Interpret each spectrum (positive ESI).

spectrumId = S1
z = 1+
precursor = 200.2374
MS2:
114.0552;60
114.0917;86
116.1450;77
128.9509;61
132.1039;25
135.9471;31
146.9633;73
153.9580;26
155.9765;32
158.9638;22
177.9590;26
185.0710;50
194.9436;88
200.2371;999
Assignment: Ion formula probably C13H30N+. It comes off at 0.7 min.

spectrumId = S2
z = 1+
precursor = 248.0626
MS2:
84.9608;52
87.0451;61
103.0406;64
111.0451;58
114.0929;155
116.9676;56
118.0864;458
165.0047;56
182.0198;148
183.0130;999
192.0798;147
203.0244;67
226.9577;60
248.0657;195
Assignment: Unknown. It comes off at 0.8 min.

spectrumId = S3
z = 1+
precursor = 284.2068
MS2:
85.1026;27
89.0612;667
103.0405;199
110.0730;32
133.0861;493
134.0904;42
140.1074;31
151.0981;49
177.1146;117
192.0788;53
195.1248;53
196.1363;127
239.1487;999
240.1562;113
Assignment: Tentatively 3,6,9,12,15-Pentaoxaheptadecan-1-ol, CCOCCOCCOCCOCCOCCO (C12H26O6, [M+NH4]+). (p = 0.53). It comes off at 0.8 min.
Fragment ions: 239.1487: C10H23O6+ (C2H7N lost); 195.1248: C8H19O5+ (C4H11NO lost); 151.0981: C6H15O4+; 103.0405: C4H7O3+; 89.0612: C4H9O2+
Ranked candidates for C12H26O6 [M+NH4]+: 0.53 3,6,9,12,15-Pentaoxaheptadecan-1-ol, CCOCCOCCOCCOCCOCCO; 0.47 none of these

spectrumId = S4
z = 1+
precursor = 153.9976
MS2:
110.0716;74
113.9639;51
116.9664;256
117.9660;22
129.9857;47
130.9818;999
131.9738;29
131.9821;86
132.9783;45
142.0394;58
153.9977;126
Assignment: Likely inorganic or metal-containing ion. (p = 0.80). It comes off at 0.8 min.

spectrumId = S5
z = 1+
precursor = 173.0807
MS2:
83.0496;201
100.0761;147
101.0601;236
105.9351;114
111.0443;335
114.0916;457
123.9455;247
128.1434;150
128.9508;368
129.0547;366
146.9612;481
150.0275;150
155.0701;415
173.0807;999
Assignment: The ion is C8H13O4+. This scan alone may not settle the call. It comes off at 0.7 min.

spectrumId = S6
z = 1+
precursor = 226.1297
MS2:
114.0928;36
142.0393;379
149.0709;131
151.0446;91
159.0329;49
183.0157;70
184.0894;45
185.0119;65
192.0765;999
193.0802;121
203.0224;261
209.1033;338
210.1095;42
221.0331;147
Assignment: Ion formula probably C9H16N5O2+. Some main peaks are unassigned, so the spectrum may be mixed. It comes off at 0.8 min.

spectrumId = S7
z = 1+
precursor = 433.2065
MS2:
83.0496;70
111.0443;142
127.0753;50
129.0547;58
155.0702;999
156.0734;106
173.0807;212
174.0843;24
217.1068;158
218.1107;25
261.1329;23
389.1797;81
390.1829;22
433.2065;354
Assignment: Tentatively 1,4,7,14,17,20-hexaoxacyclohexacosane-8,13,21,26-tetrone, O=C1CCCCC(=O)OCCOCCOC(=O)CCCCC(=O)OCCOCCO1 (C20H32O10, [M+H]+). (p = 0.67). It comes off at 0.8 min.
Fragment ions: 433.2065: precursor; 389.1797: C18H29O9+ (C2H4O lost); 217.1068: C10H17O5+; 173.0807: C8H13O4+; 129.0547: C6H9O3+; 127.0753: C7H11O2+; 111.0443: C6H7O2+; 83.0496: C5H7O+
Ranked candidates for C20H32O10 [M+H]+: 0.67 1,4,7,14,17,20-hexaoxacyclohexacosane-8,13,21,26-tetrone, O=C1CCCCC(=O)OCCOCCOC(=O)CCCCC(=O)OCCOCCO1; 0.33 none of these

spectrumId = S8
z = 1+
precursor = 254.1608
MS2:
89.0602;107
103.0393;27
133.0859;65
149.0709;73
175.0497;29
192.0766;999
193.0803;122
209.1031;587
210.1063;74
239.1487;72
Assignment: Ion formula probably C10H24NO6+. This spectrum alone may not be enough to confirm it. Some main peaks are unassigned, so the spectrum may be mixed. It comes off at 0.8 min.

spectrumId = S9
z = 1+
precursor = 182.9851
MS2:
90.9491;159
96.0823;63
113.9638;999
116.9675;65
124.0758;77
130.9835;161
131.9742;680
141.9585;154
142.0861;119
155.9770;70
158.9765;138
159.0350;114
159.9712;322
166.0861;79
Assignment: Likely inorganic or metal-containing ion. This scan alone may not settle the call. (p = 0.78). It comes off at 0.8 min.

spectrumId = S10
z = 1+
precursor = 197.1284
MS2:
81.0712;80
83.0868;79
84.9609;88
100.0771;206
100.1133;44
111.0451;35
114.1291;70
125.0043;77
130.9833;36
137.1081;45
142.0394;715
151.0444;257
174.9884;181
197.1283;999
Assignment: The ion is C10H17N2O2+. This scan alone may not settle the call. It comes off at 0.7 min.

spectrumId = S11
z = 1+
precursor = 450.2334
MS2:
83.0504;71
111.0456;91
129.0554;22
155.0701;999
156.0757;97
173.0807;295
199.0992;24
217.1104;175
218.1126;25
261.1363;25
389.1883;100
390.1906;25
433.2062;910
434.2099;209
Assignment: [M+NH4]+ of C20H32O10, probably 1,4,7,14,17,20-hexaoxacyclohexacosane-8,13,21,26-tetrone, O=C1CCCCC(=O)OCCOCCOC(=O)CCCCC(=O)OCCOCCO1. Class: Carboxylic acids and derivatives. (p = 0.73). It comes off at 0.8 min.
Fragment ions: 433.2062: C20H33O10+ (NH3 lost); 173.0807: C8H13O4+; 111.0456: C6H7O2+; 83.0504: C5H7O+
Ranked candidates for C20H32O10 [M+NH4]+: 0.73 1,4,7,14,17,20-hexaoxacyclohexacosane-8,13,21,26-tetrone, O=C1CCCCC(=O)OCCOCCOC(=O)CCCCC(=O)OCCOCCO1; 0.27 none of these

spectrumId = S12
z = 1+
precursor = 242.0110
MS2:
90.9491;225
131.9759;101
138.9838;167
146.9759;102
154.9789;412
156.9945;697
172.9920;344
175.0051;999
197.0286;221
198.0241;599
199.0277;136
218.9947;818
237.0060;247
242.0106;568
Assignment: Probably not a sample metabolite as such: iron adduct ion, FeC8H12NO4+. (p = 0.91). It comes off at 0.8 min.

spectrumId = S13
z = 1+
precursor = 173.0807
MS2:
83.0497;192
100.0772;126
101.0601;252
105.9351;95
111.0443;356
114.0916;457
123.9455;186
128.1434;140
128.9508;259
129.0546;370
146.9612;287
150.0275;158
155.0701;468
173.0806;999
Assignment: Ion formula probably C8H13O4+. May be an in-source fragment. It comes off at 0.8 min.

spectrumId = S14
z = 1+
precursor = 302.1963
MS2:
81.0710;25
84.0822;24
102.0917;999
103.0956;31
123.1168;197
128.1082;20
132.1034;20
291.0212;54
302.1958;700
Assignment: Tentatively CC1(C)CC(OC(=O)CCC(=O)O)CC(C)(C)N1CCO (C15H27NO5, [M+H]+). (p = 0.65). It comes off at 0.8 min.
Fragment ions: 302.1958: precursor; 123.1168: C9H15+; 102.0917: C5H12NO+
Ranked candidates for C15H27NO5 [M+H]+: 0.65 CC1(C)CC(OC(=O)CCC(=O)O)CC(C)(C)N1CCO; 0.05 CC1(C)CC(O)CC(C)(C)N1CCOC(=O)CCC(=O)O; 0.04 CCON1C(C)(C)CC(OC(=O)CCC(=O)O)CC1(C)C; 0.03 CC(O)N1C(C)(C)CC(OC(=O)CCC(=O)O)CC1(C)C; 0.23 none of these

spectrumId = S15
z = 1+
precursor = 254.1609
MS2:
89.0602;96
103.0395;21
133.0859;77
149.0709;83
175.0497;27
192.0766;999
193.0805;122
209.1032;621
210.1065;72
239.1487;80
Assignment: Ion formula probably C10H24NO6+. This spectrum alone may not be enough to confirm it. Some main peaks are unassigned, so the spectrum may be mixed. It comes off at 0.7 min.

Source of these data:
Species: Homo sapiens
Acquired on: Q Exactive
Preparation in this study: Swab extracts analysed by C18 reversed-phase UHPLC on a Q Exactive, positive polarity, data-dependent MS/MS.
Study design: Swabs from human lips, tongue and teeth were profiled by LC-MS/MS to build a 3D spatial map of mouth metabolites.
Material: mouth swab
Method: C18 RP-UHPLC, Q Exactive, positive mode
Data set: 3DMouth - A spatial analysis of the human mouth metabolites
